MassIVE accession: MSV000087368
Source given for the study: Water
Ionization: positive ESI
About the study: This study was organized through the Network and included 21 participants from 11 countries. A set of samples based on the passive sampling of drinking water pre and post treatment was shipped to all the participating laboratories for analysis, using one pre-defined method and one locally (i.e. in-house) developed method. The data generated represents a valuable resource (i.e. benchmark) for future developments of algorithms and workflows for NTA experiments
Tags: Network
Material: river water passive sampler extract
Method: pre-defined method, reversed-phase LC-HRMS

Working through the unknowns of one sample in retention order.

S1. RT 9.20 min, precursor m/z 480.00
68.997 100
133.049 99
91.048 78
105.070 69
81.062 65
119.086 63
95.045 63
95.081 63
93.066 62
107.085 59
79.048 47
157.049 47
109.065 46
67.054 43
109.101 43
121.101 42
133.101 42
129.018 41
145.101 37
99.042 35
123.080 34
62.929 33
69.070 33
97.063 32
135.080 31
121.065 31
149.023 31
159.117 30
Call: Likely inorganic or metal-containing ion. This scan alone may not settle the call.

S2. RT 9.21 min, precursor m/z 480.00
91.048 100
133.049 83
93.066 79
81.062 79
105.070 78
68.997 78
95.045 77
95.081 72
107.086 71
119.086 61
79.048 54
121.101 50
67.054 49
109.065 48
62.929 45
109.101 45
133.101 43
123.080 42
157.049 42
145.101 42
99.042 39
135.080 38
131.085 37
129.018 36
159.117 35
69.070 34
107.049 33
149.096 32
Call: Likely inorganic or metal-containing ion. This scan alone may not settle the call.

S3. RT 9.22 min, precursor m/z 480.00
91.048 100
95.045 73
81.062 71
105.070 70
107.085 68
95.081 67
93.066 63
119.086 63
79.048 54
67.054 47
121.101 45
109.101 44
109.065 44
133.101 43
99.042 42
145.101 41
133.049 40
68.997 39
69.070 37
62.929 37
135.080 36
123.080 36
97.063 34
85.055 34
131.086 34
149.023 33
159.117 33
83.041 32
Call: Likely inorganic or metal-containing ion. This scan alone may not settle the call.
